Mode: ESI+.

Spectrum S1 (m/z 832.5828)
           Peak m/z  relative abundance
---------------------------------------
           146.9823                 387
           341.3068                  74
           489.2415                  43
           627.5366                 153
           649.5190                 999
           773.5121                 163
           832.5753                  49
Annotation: A weak lead: PC 38:4, C46H84NO8P, [M+Na]+. RT = 20.6 min.
Peak assignments: 146.9823: C2H5NaO4P+; 341.3068: C21H41O3+; 773.5121: C43H75NaO8P+ (C3H9N lost); 832.5753: precursor

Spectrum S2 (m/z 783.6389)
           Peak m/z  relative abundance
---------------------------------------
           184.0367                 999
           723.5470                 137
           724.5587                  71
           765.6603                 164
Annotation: C45H88N2O6P+; most likely C45H87N2O6P as [M+H]+. No structure assigned. Class: Sphingolipids. A better scan would help confirm this. RT = 20.7 min.
Peak assignments: 184.0367: C4H11NO5P+

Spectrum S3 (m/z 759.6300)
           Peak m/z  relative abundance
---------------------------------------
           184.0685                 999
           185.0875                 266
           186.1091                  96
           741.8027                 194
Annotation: Best ion formula, uncertain: C43H86N2O6P+. The selected precursor is its M+2 isotope peak. RT = 20.7 min

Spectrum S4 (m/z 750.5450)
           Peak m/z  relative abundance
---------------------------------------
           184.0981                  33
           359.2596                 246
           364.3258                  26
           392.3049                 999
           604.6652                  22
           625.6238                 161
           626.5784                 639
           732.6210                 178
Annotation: Best ion formula, uncertain: C43H77NO7P+. Class: Glycerophospholipids. RT = 20.9 min.
Peak assignments: 359.2596: C23H35O3+

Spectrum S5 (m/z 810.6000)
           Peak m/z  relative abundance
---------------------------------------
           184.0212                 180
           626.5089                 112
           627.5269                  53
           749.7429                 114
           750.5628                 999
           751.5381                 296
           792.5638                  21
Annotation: Best ion formula, uncertain: C46H85NO8P+. A better scan would help confirm this. RT = 20.9 min

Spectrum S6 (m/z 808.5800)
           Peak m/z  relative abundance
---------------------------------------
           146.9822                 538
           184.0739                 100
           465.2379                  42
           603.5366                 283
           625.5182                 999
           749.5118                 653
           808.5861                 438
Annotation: Best ion formula, uncertain: C44H84NNaO8P+. RT = 21.0 min.
Peak assignments: 146.9822: C2H5NaO4P+; 465.2379: C23H39NaO6P+; 603.5366: C39H71O4+; 749.5118: C41H75NaO8P+ (C3H9N lost); 808.5861: precursor

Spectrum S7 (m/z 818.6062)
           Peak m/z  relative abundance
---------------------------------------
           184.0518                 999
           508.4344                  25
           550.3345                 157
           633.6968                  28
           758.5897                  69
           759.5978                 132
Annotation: A weak lead: PC O-40:7, C48H84NO7P, [M+H]+. A better scan would help confirm this. RT = 21.1 min.
Peak assignments: 758.5897: C46H81NO5P+ (C2H4O2 lost)

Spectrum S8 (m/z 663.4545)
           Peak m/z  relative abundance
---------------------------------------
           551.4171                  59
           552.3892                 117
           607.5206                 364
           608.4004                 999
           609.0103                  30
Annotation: [M+H]+ of C42H63O4P, probably Tris(2,4-di-tert-butylphenyl)phosphate, CC(C)(C)c1ccc(OP(=O)(Oc2ccc(C(C)(C)C)cc2C(C)(C)C)Oc2ccc(C(C)(C)C)cc2C(C)(C)C)c(C(C)(C)C)c1. Class: Organic phosphoric acids and derivatives. A better scan would help confirm this. RT = 21.1 min.
Possible structures for C42H63O4P [M+H]+ (probability): Tris(2,4-di-tert-butylphenyl)phosphate, CC(C)(C)c1ccc(OP(=O)(Oc2ccc(C(C)(C)C)cc2C(C)(C)C)Oc2ccc(C(C)(C)C)cc2C(C)(C)C)c(C(C)(C)C)c1 0.78; none of these 0.22
Peak assignments: 608.4004: C38H57O4P+•

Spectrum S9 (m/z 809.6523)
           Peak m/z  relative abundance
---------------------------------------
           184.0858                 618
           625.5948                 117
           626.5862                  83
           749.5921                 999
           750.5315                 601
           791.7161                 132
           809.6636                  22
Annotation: Best ion formula, uncertain: C47H90N2O6P+. A better scan would help confirm this. RT = 21.1 min

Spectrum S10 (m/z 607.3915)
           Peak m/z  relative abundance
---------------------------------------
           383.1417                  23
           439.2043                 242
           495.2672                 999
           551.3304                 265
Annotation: C38H56O4P+; most likely C38H55O4P as [M+H]+. No structure assigned. RT = 21.2 min.
Possible structures for C38H55O4P [M+H]+ (probability): CC(C)(C)c1ccc(OP(=O)(Oc2ccc(C(C)(C)C)cc2C(C)(C)C)Oc2ccc(C(C)(C)C)cc2C(C)(C)C)cc1 (in silico) 0.16; (2-tert-butylphenyl) bis(2,4-ditert-butylphenyl) phosphate, CC(C)(C)c1ccc(OP(=O)(Oc2ccccc2C(C)(C)C)Oc2ccc(C(C)(C)C)cc2C(C)(C)C)c(C(C)(C)C)c1 0.04; none of these 0.80
Peak assignments: 439.2043: C26H32O4P+; 495.2672: C30H40O4P+; 551.3304: C34H48O4P+ (C4H8 lost)

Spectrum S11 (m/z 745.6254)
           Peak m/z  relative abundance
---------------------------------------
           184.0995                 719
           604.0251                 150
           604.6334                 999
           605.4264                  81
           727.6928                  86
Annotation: Best ion formula, uncertain: C42H86N2O6P+. A better scan would help confirm this. RT = 21.2 min

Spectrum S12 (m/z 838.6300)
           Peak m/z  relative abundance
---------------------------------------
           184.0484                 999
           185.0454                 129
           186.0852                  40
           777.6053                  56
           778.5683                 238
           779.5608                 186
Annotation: Best ion formula, uncertain: C48H89NO8P+. A better scan would help confirm this. RT = 21.4 min

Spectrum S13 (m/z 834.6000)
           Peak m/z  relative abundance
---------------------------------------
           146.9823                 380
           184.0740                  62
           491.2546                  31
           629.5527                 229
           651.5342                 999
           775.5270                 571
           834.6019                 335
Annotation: Best ion formula, uncertain: C46H86NNaO8P+. RT = 21.5 min.
Peak assignments: 146.9823: C2H5NaO4P+; 629.5527: C41H73O4+; 775.5270: C43H77NaO8P+ (C3H9N lost); 834.6019: precursor

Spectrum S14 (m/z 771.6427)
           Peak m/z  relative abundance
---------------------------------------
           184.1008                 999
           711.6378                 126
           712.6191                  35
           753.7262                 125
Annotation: Best ion formula, uncertain: C44H88N2O6P+. A better scan would help confirm this. RT = 21.5 min

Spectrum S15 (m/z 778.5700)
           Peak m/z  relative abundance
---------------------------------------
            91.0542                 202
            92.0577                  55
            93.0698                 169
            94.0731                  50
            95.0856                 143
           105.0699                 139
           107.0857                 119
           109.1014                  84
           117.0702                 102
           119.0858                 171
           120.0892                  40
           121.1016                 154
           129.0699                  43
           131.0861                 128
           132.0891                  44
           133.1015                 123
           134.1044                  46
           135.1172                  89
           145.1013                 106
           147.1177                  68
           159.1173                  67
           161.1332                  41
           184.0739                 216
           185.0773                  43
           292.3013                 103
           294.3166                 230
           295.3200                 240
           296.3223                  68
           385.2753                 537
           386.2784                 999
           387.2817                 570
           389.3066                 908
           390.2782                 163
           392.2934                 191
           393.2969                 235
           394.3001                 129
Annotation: Small ions: 159.1173 C12H15+, 147.1177 C11H15+, 145.1013 C11H13+, 135.1172 C10H15+, 133.1015 C10H13+, 131.0861 C10H11+, 121.1016 C9H13+, 119.0858 C9H11+, 117.0702 C9H9+, 109.1014 C8H13+, 107.0857 C8H11+, 105.0699 C8H9+, 95.0856 C7H11+, 93.0698 C7H9+, 91.0542 C7H7+. No confident formula. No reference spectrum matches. RT = 21.6 min

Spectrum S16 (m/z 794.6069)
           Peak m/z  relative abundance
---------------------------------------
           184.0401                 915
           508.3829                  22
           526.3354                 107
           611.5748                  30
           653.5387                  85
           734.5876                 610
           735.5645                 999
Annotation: Best ion formula, uncertain: C46H85NO7P+. A better scan would help confirm this. RT = 21.6 min.
Peak assignments: 184.0401: C11H6NO2+; 734.5876: C44H81NO5P+ (C2H4O2 lost)

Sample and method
Source: Homo sapiens
Acquired on: LTQ Velos ETD
Run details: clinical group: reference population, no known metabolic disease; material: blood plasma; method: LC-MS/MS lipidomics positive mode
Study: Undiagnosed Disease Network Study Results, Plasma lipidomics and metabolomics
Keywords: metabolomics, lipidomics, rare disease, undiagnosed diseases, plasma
